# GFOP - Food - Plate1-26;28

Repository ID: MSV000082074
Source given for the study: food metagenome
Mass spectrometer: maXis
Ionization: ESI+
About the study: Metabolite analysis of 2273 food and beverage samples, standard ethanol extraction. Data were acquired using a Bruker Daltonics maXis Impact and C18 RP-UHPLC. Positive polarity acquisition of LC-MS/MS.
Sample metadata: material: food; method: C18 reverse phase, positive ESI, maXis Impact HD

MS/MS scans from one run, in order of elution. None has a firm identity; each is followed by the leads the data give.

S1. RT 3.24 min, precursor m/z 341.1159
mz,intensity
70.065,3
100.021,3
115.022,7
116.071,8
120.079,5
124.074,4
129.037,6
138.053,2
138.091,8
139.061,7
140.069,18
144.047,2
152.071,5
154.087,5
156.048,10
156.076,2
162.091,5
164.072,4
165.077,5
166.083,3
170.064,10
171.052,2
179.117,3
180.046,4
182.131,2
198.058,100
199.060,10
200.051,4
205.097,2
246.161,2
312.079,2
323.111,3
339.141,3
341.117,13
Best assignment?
Ion formula probably C15H21N2O5S+.
Annotated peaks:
  115.022 C5H7OS+
  116.071 C5H10NO2+
  129.037 C6H9OS+
  138.091 C8H12NO+
  152.071 C8H10NO2+
  154.087 C8H12NO2+
  156.048 C7H10NOS+
  162.091 C10H12NO+
  170.064 C8H12NOS+
  198.058 C9H12NO2S+
  341.117 C15H21N2O5S+ precursor

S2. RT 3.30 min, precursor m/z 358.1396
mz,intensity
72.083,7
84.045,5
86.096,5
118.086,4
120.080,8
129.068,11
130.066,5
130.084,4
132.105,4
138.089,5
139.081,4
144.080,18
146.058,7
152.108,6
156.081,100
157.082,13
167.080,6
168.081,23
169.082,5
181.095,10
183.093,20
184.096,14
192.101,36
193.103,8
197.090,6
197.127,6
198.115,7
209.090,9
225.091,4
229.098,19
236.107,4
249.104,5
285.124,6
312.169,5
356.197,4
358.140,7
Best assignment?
Losses from the precursor: C5H7NO3 to 229.098. Fragments with one fitting formula: 156.081 C11H10N+, 144.080 C10H10N+, 86.096 C5H12N+, 84.045 C4H6NO+. No formula scored well. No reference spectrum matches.

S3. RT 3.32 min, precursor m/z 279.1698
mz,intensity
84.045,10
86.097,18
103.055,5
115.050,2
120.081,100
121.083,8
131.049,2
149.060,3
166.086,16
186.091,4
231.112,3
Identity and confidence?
Tentatively H-Phe-Leu-OH, CC(C)CC(NC(=O)C(N)Cc1ccccc1)C(=O)O or a related isomer (C15H22N2O3, [M+H]+). Class: Carboxylic acids and derivatives.
Annotated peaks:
  84.045 C4H6NO+
  86.097 C5H12N+
  103.055 C8H7+
  120.081 C8H10N+
  166.086 C9H12NO2+
  186.091 C12H12NO+

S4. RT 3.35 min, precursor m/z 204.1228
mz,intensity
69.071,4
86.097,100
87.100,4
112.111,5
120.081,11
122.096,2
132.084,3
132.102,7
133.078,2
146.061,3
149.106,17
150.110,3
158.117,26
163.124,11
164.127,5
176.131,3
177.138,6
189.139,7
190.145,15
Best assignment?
Ion formula probably C9H18NO4+. Another ion of the same compound would help confirm this.
Annotated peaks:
  86.097 C5H12N+
  120.081 C8H10N+
  132.102 C6H14NO2+
  158.117 C8H16NO2+

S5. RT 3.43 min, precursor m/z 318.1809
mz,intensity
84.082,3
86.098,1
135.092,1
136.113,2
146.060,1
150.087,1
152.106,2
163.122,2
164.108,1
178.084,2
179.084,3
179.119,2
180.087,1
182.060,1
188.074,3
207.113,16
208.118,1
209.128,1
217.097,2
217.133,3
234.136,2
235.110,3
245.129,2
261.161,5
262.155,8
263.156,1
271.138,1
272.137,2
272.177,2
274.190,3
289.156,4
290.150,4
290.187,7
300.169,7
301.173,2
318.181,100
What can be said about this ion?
Likely formula C17H23N3O3 ([M+H]+, ion C17H24N3O3+).
Annotated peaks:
  84.082 C5H10N+
  135.092 C8H11N2+
  136.113 C9H14N+
  146.060 C9H8NO+
  150.087 C4H12N3O3+
  152.106 C9H14NO+
  164.108 C10H14NO+
  207.113 C11H15N2O2+
  209.128 C11H17N2O2+
  217.097 C12H13N2O2+
  217.133 C13H17N2O+
  234.136 C13H18N2O2+•
  235.110 C15H13N3+•
  261.161 C15H21N2O2+
  262.155 C14H20N3O2+
  289.156 C16H21N2O3+
  290.150 C15H20N3O3+
  290.187 C16H24N3O2+
  318.181 C17H24N3O3+ precursor

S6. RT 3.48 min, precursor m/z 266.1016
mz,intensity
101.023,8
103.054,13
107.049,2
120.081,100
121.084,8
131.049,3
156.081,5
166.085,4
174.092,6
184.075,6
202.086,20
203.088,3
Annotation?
[M+H]+ of C13H15NO5; best candidate, uncertain: N-succinyl-phenylalanine, O=C(O)CCC(=O)NC(Cc1ccccc1)C(=O)O.
Structure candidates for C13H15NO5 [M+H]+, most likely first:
  N-succinyl-phenylalanine, O=C(O)CCC(=O)NC(Cc1ccccc1)C(=O)O: 70%
  not listed: 30%
Annotated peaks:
  101.023 C4H5O3+
  103.054 C8H7+
  120.081 C8H10N+
  156.081 C11H10N+
  174.092 C11H12NO+
  184.075 C12H10NO+
  202.086 C12H12NO2+

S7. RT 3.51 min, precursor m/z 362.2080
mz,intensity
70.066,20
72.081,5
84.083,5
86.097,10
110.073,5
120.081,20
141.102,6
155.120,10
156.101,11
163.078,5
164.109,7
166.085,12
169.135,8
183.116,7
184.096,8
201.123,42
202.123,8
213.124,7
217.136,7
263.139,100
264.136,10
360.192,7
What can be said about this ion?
Ion formula probably C19H28N3O4+.
Structure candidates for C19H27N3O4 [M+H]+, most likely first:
  Val-Pro-Phe, CC(C)C(N)C(=O)N1CCCC1C(=O)NC(Cc1ccccc1)C(=O)O: 12%
  not listed: 88%
Annotated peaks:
  72.081 C4H10N+
  86.097 C5H12N+
  120.081 C8H10N+
  141.102 C7H13N2O+
  156.101 C8H14NO2+
  184.096 C9H14NO3+
  201.123 C9H17N2O3+
  202.123 C13H16NO+
  213.124 C10H17N2O3+
  263.139 C14H19N2O3+
  264.136 C15H20O4+•

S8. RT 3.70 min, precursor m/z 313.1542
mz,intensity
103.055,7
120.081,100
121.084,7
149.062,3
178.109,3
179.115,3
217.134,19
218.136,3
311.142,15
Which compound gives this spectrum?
Tentatively Phe-Phe, NC(Cc1ccccc1)C(=O)NC(Cc1ccccc1)C(=O)O or a related isomer (C18H20N2O3, [M+H]+). Class: Carboxylic acids and derivatives.
Structure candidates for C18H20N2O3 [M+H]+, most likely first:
  Phe-Phe, NC(Cc1ccccc1)C(=O)NC(Cc1ccccc1)C(=O)O: 57%
  not listed: 43%
Annotated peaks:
  103.055 C8H7+
  120.081 C8H10N+
  217.134 C13H17N2O+

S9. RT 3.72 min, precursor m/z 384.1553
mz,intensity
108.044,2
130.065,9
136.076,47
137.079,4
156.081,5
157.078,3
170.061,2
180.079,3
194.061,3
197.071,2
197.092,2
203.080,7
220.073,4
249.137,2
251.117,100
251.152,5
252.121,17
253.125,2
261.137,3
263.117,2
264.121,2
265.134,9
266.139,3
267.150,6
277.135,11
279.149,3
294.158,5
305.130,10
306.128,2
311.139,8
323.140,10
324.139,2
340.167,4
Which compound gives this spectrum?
Tentative formulas, best first: C20H22N3O5+ (score 0.64, explains 75%). Top candidate: [M+H]+ of C20H21N3O5. Assuming C20H22N3O5+: peaks explained: 323.140 C19H19N2O3+, 311.139 C18H19N2O3+, 277.135 C18H17N2O+, 267.150 C17H19N2O+, 265.134 C17H17N2O+, 251.117 C16H15N2O+, 156.081 C11H10N+, 136.076 C8H10NO+, 130.065 C9H8N+. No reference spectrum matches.

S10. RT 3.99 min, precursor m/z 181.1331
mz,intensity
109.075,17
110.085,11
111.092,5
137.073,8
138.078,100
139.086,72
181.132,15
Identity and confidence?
Ion formula probably C10H17N2O+. This spectrum alone may not be enough to confirm it.
Annotated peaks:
  111.092 C6H11N2+
  138.078 C7H10N2O+•
  139.086 C7H11N2O+
  181.132 C10H17N2O+ precursor

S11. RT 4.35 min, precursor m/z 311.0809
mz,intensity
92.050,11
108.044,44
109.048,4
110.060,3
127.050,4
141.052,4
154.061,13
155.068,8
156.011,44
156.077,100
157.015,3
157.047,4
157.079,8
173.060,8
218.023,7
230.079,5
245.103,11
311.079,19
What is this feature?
Likely Sulfadimethoxine, COc1cc(NS(=O)(=O)c2ccc(N)cc2)nc(OC)n1 (C12H14N4O4S, [M+H]+).
Structure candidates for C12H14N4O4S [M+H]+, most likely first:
  Sulfadimethoxine, COc1cc(NS(=O)(=O)c2ccc(N)cc2)nc(OC)n1: 79%
  sulphamoprine, COc1cc(OC)nc(NS(=O)(=O)c2ccc(N)cc2)n1: 9%
  Sulfadoxine, COc1ncnc(NS(=O)(=O)c2ccc(N)cc2)c1OC: 5%
  not listed: 7%
Annotated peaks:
  92.050 C6H6N+
  108.044 C6H6NO+
  127.050 C5H7N2O2+
  154.061 C6H8N3O2+
  156.011 C6H6NO2S+
  156.077 C6H10N3O2+
  218.023 C6H8N3O4S+
  245.103 C12H13N4O2+
  311.079 C12H15N4O4S+ precursor

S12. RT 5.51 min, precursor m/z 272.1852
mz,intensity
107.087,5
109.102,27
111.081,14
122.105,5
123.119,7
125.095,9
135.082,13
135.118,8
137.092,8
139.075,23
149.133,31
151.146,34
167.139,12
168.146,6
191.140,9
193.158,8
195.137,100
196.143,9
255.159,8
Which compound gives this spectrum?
Likely formula C14H22O4 ([M+NH4]+, ion C14H26NO4+). A better scan would help confirm this.
Annotated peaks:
  111.081 C7H11O+
  139.075 C8H11O2+
  149.133 C11H17+
  193.158 C13H21O+
  195.137 C12H19O2+
  255.159 C14H23O4+

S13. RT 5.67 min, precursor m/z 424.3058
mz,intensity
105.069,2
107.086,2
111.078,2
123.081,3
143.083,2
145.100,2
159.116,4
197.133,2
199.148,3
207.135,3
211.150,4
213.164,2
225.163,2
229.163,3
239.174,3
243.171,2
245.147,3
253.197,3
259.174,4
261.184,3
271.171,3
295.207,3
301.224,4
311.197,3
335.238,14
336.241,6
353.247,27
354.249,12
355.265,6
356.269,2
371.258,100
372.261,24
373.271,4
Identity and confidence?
Ion formula probably C24H42NO5+. A better scan would help confirm this.
Annotated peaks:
  335.238 C24H31O+
  353.247 C24H33O2+
  371.258 C24H35O3+

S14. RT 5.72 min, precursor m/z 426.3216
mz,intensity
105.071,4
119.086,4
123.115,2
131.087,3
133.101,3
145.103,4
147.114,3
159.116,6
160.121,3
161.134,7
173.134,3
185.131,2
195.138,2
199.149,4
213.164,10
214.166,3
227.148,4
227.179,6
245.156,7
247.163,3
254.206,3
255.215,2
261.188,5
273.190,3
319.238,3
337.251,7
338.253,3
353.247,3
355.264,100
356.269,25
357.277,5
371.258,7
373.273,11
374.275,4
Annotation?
Ion formula probably C24H44NO5+. A better scan would help confirm this.
Annotated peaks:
  213.164 C16H21+
  227.179 C17H23+
  355.264 C24H35O2+
  373.273 C24H37O3+

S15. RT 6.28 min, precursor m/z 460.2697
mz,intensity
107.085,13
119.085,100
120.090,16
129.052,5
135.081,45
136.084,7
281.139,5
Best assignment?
Ion formula probably C26H38NO6+. A better scan would help confirm this.
Annotated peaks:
  107.085 C8H11+
  119.085 C9H11+
  135.081 C9H11O+
  281.139 C15H21O5+

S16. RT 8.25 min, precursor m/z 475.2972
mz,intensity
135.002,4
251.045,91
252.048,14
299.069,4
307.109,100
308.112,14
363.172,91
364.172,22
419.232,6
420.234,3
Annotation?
[M+H]+ of C28H43O4P; best candidate, uncertain: bis(2,4-ditert-butylphenyl) hydrogen phosphate, CC(C)(C)c1ccc(OP(=O)(O)Oc2ccc(C(C)(C)C)cc2C(C)(C)C)c(C(C)(C)C)c1. A better scan would help confirm this.
Structure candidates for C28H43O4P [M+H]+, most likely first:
  bis(2,4-ditert-butylphenyl) hydrogen phosphate, CC(C)(C)c1ccc(OP(=O)(O)Oc2ccc(C(C)(C)C)cc2C(C)(C)C)c(C(C)(C)C)c1: 54%
  not listed: 46%
Annotated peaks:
  307.109 C16H20O4P+
  363.172 C20H28O4P+
